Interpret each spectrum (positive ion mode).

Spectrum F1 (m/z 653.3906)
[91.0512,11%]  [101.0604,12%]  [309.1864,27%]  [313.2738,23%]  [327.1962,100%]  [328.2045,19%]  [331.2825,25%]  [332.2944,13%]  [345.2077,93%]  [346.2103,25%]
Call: Tentative composition C35H57O11+. It comes off at 6.1 min.
Annotated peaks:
- 345.2077 C21H29O4+
- 331.2825 C19H39O4+
- 328.2045 C21H28O3+•
- 327.1962 C21H27O3+
- 313.2738 C19H37O3+
- 309.1864 C21H25O2+
- 101.0604 C5H9O2+

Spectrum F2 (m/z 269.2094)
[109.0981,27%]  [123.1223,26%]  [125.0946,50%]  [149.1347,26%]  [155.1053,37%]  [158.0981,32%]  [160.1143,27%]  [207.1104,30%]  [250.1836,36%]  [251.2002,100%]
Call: The ion is C16H29O3+. This scan alone may not settle the call. Some main peaks are unassigned, so the spectrum may be mixed. It comes off at 6.1 min.

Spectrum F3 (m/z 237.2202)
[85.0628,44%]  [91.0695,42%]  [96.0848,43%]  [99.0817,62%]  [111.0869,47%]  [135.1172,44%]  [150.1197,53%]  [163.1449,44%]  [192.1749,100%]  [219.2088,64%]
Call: Precursor loses H2O to 219.2088. Small ions: 135.1172 C10H15+. It comes off at 6.1 min.

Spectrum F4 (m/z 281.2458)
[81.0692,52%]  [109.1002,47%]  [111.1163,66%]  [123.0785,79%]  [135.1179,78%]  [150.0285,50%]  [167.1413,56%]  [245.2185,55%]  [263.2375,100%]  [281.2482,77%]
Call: Tentative composition C18H33O2+. This scan alone may not settle the call. Some main peaks are unassigned, so the spectrum may be mixed. It comes off at 5.8 min.

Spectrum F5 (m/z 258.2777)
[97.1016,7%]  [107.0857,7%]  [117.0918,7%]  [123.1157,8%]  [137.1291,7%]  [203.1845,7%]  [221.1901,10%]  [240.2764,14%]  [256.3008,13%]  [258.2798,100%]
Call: Tentative composition C16H36NO+. This scan alone may not settle the call. It comes off at 6.0 min.

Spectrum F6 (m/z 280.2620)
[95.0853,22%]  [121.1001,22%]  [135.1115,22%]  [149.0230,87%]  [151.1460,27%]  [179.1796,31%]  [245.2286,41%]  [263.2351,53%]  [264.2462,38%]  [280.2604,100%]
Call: Precursor loses NH3 to 263.2351. Small ions: 95.0853 C7H11+. It comes off at 6.1 min.

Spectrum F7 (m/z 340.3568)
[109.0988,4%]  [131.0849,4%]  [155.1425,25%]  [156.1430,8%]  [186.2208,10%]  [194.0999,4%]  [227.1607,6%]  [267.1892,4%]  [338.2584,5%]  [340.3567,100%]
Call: Tentative composition C22H46NO+. This scan alone may not settle the call. It comes off at 6.1 min.

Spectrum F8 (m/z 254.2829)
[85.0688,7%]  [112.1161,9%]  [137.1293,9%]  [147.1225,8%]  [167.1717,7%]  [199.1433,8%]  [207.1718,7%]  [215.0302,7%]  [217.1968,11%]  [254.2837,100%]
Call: Tentative composition C17H36N+. This scan alone may not settle the call. It comes off at 5.9 min.

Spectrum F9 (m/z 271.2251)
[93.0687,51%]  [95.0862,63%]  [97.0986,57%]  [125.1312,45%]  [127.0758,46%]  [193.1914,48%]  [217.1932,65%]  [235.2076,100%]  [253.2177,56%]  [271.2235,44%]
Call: The ion is C16H31O3+. This scan alone may not settle the call. Some main peaks are unassigned, so the spectrum may be mixed. It comes off at 5.9 min.

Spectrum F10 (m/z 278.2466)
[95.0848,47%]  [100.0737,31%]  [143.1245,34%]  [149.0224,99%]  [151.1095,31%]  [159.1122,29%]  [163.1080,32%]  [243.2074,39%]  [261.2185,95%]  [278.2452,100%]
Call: Precursor loses NH3 to 261.2185. Small ions: 95.0848 C7H11+. It comes off at 5.8 min.

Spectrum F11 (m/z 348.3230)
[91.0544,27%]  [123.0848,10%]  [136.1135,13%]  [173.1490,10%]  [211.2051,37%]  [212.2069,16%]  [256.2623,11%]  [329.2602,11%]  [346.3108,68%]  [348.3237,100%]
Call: Small ions: 91.0544 C7H7+. Possible markers: 91.0544 (benzyl or tropylium). It comes off at 5.8 min.

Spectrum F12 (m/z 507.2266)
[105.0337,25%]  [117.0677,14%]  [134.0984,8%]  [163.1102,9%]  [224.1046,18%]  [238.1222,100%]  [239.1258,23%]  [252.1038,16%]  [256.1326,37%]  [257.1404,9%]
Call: [M+H]+ of C32H30N2O4; best candidate, uncertain: Asperphenamate, O=C(NC(COC(=O)C(Cc1ccccc1)NC(=O)c1ccccc1)Cc1ccccc1)c1ccccc1. This scan alone may not settle the call. It comes off at 6.2 min.
Annotated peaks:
- 256.1326 C16H18NO2+
- 238.1222 C16H16NO+
- 224.1046 C12H16O4+•
- 105.0337 C7H5O+
Chance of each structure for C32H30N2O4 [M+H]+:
- Asperphenamate, O=C(NC(COC(=O)C(Cc1ccccc1)NC(=O)c1ccccc1)Cc1ccccc1)c1ccccc1: 66%
- Aurantiamide benzoate, O=C(NC(Cc1ccccc1)C(=O)NC(COC(=O)c1ccccc1)Cc1ccccc1)c1ccccc1: 14%
- not listed: 20%

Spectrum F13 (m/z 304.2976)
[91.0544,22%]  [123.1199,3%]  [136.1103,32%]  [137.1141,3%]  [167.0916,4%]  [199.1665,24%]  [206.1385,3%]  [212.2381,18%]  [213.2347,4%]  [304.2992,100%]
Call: Precursor loses C3H9NO2 to 213.2347. Small ions: 91.0544 C7H7+. Possible markers: 91.0544 (benzyl or tropylium). It comes off at 5.9 min.

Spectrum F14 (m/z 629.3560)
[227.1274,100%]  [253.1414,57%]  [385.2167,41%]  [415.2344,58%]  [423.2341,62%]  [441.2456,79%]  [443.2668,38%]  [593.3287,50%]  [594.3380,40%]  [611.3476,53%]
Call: Precursor loses H2O to 611.3476. It comes off at 5.9 min.

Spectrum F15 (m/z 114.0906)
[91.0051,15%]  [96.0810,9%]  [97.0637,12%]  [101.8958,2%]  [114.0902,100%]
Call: Ion C6H12NO+, likely [M+H]+ of C6H11NO; structure open. It comes off at 5.7 min.
Annotated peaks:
- 114.0902 precursor
- 97.0637 C6H9O+
- 96.0810 C6H10N+

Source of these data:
Listed for the study as a whole: Homo sapiens, environmental samples
MS platform: maXis
Preparation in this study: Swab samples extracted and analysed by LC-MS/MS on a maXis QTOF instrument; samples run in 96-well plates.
Material: house floor surface
Dataset: Amazon skin and environmental samples
Accession: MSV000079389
